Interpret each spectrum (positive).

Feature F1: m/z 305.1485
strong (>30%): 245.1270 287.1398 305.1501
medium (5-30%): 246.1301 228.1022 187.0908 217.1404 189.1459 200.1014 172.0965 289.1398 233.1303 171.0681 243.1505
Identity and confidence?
Likely formula C16H20N2O4 ([M+H]+, ion C16H21N2O4+). It comes off at 3.4 min.

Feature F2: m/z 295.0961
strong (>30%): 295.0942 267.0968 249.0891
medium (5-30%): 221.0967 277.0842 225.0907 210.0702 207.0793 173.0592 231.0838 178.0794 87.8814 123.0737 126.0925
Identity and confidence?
Likely formula C18H14O4 ([M+H]+, ion C18H15O4+). It comes off at 3.4 min.

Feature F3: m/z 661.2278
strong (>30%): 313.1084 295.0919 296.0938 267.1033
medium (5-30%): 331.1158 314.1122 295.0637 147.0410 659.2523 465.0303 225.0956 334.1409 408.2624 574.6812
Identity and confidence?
Tentative composition C36H37O12+. This ion alone may not settle the call. Some main peaks are unassigned, so the spectrum may be mixed. It comes off at 3.4 min.

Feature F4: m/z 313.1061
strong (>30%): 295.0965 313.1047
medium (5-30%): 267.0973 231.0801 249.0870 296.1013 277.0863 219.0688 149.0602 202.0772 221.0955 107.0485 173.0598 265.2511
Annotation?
Likely formula C18H16O5 ([M+H]+, ion C18H17O5+). It comes off at 3.4 min.
Peak assignments: m/z 313.1047 C18H17O5+ (precursor); m/z 295.0965 C18H15O4+ (loss of H2O); m/z 277.0863 C18H13O3+ (loss of 2 H2O); m/z 231.0801 C17H11O+ (loss of CH6O4); m/z 221.0955 C16H13O+ (loss of C2H4O4); m/z 202.0772 C16H10+•; m/z 173.0598 C11H9O2+ (loss of C7H8O3); m/z 149.0602 C9H9O2+ (loss of C9H8O3); m/z 107.0485 C7H7O+

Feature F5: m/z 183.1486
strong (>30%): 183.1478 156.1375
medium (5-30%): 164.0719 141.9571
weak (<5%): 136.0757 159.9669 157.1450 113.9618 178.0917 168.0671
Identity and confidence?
Likely formula C10H18N2O ([M+H]+, ion C10H19N2O+). This scan alone may not settle the call. It comes off at 3.5 min.
Peak assignments: m/z 183.1478 C10H19N2O+ (precursor); m/z 156.1375 C9H18NO+ (loss of HCN)

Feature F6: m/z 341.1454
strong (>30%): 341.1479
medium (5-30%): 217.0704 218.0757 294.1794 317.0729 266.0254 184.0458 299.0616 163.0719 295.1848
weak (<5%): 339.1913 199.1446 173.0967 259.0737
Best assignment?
The ion is C17H22N2NaO4+. This ion alone may not settle the call. It comes off at 3.5 min.

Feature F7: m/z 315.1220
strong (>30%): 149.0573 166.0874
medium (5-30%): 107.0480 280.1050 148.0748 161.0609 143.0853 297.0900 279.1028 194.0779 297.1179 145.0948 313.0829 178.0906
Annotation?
Tentative composition C18H19O5+. Some main peaks are unassigned, so the spectrum may be mixed. It comes off at 3.5 min.

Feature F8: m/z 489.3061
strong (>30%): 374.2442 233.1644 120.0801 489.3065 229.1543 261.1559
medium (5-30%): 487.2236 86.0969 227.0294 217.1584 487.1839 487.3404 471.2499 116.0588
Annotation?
Likely formula C26H40N4O5 ([M+H]+, ion C26H41N4O5+). It comes off at 3.6 min.
Peak assignments: m/z 489.3065 C26H41N4O5+ (precursor); m/z 261.1559 C10H21N4O4+; m/z 233.1644 C14H21N2O+; m/z 229.1543 C11H21N2O3+; m/z 217.1584 C15H21O+; m/z 120.0801 C8H10N+; m/z 86.0969 C5H12N+

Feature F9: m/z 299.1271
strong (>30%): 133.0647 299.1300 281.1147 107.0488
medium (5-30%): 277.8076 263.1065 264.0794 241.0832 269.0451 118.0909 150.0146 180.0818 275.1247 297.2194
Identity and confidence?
Mass differences fit 2 H2O to 263.1065. Fragments with one fitting formula: 107.0488 C7H7O+. It comes off at 3.6 min.

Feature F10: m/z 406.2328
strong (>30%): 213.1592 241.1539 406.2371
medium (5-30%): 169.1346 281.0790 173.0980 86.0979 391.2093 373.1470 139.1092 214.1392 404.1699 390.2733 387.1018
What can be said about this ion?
Tentative composition C21H32N3O5+. It comes off at 3.6 min.
Peak assignments: m/z 406.2371 C21H32N3O5+ (precursor); m/z 391.2093 C20H29N3O5+•; m/z 241.1539 C12H21N2O3+ (loss of C9H11NO2); m/z 213.1592 C11H21N2O2+ (loss of C10H11NO3)

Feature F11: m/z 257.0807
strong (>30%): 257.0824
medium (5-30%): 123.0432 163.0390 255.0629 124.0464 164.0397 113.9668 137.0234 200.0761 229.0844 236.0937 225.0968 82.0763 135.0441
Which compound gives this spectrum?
Mass differences fit CO to 229.0844. It comes off at 3.6 min.

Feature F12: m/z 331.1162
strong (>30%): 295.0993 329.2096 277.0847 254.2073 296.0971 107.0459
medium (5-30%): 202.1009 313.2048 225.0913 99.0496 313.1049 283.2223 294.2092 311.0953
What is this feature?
Tentative composition C18H19O6+. Some main peaks are unassigned, so the spectrum may be mixed. It comes off at 3.6 min.

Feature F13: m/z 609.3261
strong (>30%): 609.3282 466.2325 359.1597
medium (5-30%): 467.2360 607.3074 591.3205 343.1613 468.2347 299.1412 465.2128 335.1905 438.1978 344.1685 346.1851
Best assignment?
Likely formula C33H44N4O7 ([M+H]+, ion C33H45N4O7+). This scan alone may not settle the call. It comes off at 3.7 min.
Peak assignments: m/z 609.3282 C33H45N4O7+ (precursor); m/z 466.2325 C26H32N3O5+ (loss of C7H13NO2); m/z 465.2128 C25H29N4O5+ (loss of C8H16O2); m/z 359.1597 C19H23N2O5+; m/z 346.1851 C16H28NO7+; m/z 344.1685 C16H26NO7+; m/z 335.1905 C13H27N4O6+; m/z 299.1412 C22H19O+

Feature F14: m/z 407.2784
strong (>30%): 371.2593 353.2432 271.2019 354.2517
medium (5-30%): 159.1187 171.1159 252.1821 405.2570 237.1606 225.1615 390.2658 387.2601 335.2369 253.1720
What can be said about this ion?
Likely formula C24H38O5 ([M+H]+, ion C24H39O5+). Some main peaks are unassigned, so the spectrum may be mixed. It comes off at 3.7 min.

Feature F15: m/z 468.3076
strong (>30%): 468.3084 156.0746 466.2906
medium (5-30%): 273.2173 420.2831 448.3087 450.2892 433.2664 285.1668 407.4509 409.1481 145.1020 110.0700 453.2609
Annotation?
Tentative composition C22H47NO7P+. This scan alone may not settle the call. Some main peaks are unassigned, so the spectrum may be mixed. It comes off at 3.7 min.

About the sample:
Organism: Mus musculus
Instrument: maXis
Health: autism spectrum disorder model
Data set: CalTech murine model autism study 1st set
